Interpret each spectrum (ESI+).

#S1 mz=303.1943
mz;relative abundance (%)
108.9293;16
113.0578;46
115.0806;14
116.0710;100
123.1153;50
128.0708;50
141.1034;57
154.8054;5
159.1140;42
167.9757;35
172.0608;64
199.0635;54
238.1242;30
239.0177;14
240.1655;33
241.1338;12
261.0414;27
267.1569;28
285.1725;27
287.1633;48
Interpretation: Low-mass fragments fit 141.1034 C7H13N2O+, 116.0710 C5H10NO2+. Formula: undetermined. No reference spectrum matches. Retention time: 102 s.

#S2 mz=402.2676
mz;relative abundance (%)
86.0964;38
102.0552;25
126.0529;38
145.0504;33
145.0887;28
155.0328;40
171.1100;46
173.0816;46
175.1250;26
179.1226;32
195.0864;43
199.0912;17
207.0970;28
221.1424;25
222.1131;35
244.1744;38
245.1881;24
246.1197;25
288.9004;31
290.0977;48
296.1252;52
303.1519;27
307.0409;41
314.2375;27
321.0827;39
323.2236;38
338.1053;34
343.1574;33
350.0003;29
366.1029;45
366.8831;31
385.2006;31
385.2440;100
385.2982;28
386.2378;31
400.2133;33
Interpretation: Low-mass fragments fit 102.0552 C4H8NO2+, 86.0964 C5H12N+. Formula: undetermined. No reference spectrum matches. Retention time: 159 s.

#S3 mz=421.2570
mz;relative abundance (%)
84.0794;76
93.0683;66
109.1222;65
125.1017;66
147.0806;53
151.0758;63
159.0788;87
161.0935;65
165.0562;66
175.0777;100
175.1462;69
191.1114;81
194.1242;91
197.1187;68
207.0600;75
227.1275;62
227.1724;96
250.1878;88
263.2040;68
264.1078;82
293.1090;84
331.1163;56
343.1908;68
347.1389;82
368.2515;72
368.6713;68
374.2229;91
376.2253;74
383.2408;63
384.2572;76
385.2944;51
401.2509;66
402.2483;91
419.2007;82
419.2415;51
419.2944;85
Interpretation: Precursor loses HF to 401.2509. Low-mass fragments fit 84.0794 C5H10N+. Formula: undetermined. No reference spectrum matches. Retention time: 273 s.

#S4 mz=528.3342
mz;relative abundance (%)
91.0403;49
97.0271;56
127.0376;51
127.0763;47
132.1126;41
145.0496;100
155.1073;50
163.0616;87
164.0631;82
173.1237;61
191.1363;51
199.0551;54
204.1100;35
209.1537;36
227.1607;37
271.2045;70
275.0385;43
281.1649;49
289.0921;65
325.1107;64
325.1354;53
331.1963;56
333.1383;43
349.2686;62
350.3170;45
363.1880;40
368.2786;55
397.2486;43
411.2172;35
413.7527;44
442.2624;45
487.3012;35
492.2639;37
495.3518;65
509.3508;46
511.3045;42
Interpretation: Tentative composition C24H50NO11+. A better scan would help confirm this. Estimated probability 0.65. Retention time: 306 s.
Peak assignments: 442.2624 C19H40NO10+ loss of C5H10O | 368.2786 C21H38NO4+ | 333.1383 C11H25O11+ | 289.0921 C12H17O8+ | 271.2045 C19H27O+ | 209.1537 C13H21O2+ | 155.1073 C9H15O2+ | 145.0496 C6H9O4+ | 127.0763 C7H11O2+ | 127.0376 C6H7O3+ | 97.0271 C5H5O2+ | 91.0403 C3H7O3+

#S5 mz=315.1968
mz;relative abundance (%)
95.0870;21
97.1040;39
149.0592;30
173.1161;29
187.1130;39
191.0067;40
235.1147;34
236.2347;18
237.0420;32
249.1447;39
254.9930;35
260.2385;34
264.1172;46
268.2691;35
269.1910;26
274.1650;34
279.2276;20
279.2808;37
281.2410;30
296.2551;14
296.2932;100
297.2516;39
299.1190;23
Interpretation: Tentative composition C20H27O3+. This spectrum alone may not be enough to confirm it. Much of the strong signal is not assigned to this ion. Retention time: 353 s.

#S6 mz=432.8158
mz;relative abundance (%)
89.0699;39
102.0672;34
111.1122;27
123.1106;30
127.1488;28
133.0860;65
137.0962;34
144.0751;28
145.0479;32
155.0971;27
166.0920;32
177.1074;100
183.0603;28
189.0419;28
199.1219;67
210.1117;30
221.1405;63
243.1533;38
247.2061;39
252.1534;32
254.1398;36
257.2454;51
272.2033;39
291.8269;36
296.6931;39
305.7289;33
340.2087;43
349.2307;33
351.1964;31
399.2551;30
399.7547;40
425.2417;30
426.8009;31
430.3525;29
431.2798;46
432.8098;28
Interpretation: Low-mass fragments fit 127.1488 C9H19+, 89.0699 C3H9N2O+. Formula: undetermined. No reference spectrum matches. Retention time: 406 s.

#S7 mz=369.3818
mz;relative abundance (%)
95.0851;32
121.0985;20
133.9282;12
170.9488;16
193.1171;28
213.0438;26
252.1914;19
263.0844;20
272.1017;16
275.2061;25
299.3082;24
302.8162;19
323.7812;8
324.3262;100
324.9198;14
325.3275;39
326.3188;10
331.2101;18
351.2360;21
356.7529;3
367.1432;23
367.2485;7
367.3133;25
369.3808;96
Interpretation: Composition C23H49N2O+; not identified further. A better scan would help confirm this. Retention time: 420 s.

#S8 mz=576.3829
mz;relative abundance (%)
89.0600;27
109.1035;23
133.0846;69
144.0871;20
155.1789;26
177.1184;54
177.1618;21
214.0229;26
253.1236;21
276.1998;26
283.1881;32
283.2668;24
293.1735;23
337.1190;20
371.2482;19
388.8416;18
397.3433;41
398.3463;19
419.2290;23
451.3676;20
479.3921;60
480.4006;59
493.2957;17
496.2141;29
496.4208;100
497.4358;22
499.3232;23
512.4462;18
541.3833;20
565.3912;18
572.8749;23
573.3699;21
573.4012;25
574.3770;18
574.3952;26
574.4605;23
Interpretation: Low-mass fragments fit 155.1789 C11H23+, 89.0600 C4H9O2+. Formula: undetermined. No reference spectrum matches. Retention time: 434 s.

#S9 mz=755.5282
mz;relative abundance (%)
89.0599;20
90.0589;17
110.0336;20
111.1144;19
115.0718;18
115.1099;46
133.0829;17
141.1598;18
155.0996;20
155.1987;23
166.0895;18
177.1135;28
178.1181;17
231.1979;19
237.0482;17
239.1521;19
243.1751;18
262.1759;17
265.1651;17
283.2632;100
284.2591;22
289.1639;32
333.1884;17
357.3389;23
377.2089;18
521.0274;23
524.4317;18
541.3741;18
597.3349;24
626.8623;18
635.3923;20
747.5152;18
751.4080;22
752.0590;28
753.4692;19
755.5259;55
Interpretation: Low-mass fragments fit 110.0336 C4H4N3O+, 89.0599 C4H9O2+. Formula: undetermined. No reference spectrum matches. Retention time: 466 s.

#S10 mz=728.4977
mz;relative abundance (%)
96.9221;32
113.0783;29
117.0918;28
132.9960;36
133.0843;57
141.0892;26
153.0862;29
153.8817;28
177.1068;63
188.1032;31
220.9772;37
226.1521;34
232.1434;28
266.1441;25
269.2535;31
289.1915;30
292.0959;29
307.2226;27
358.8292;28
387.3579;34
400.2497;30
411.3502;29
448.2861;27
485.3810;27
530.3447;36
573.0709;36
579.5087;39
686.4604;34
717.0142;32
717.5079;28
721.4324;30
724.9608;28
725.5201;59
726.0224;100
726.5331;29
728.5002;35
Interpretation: Low-mass fragments fit 117.0918 C6H13O2+. Formula: undetermined. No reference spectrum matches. Retention time: 507 s.

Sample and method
Source: Homo sapiens
Acquired on: maXis
Sample: clinical group: healthy; time: week 9; treatment: personal products resumed; material: skin swab, Foot; method: C18 positive ESI, maXis Q-TOF
Project: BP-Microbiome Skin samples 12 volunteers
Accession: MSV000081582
